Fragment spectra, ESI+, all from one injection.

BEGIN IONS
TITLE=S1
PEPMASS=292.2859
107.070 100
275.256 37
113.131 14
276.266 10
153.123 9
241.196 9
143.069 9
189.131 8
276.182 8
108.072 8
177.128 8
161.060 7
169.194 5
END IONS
Likely formula C16H34O3 ([M+NH4]+, ion C16H38NO3+). It comes off at 6.7 min.
Peak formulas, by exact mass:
107.070 C4H11O3+
113.131 C8H17+
275.256 C16H35O3+ (loss of NH3)

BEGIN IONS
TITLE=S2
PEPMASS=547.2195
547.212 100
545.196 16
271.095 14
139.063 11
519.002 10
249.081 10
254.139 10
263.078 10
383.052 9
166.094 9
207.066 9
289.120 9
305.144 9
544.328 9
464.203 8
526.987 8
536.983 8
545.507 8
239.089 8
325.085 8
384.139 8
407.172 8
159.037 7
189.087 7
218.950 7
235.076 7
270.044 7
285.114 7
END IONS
Tentative composition C26H36NaO11+. This ion alone may not settle the call. It comes off at 2.9 min.

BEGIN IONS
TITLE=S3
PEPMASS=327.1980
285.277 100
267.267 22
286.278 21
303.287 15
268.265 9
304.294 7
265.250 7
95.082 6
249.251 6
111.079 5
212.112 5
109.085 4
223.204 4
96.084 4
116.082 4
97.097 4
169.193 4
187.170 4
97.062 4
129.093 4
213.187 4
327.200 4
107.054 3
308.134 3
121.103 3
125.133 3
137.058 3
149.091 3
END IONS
Tentative composition C14H31O8+. This scan alone may not settle the call. Some main peaks are unassigned, so the spectrum may be mixed. It comes off at 2.4 min.

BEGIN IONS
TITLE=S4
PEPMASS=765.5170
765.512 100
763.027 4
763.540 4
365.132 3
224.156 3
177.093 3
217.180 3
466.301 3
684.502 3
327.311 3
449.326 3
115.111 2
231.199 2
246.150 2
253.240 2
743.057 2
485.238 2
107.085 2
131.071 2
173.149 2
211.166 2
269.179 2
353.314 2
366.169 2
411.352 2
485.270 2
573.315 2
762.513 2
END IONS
Tentative composition C38H78KO12+. This ion alone may not settle the call. It comes off at 7.9 min.

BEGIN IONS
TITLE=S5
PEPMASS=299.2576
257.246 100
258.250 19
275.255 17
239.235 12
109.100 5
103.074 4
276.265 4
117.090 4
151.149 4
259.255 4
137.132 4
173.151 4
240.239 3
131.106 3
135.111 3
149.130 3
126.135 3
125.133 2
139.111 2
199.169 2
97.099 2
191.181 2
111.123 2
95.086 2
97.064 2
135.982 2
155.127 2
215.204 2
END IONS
Tentative composition C18H35O3+. It comes off at 1.3 min.
Peak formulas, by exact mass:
103.074 C5H11O2+
109.100 C8H13+
117.090 C6H13O2+
239.235 C16H31O+ (loss of C2H4O2)
257.246 C16H33O2+ (loss of C2H2O)
Structure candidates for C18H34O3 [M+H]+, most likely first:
FA 18:1+1O, CCCCCCCCC1OC1CCCCCCCC(=O)O: 10%
10-Oxooctadecanoic acid, CCCCCCCCC(=O)CCCCCCCCC(=O)O: 4%
other: 86%

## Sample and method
Organism: Homo sapiens
Mass spectrometer: maXis
Study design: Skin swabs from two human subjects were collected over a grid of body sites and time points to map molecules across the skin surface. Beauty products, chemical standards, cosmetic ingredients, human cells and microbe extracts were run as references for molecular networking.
Material: skin swab
Project: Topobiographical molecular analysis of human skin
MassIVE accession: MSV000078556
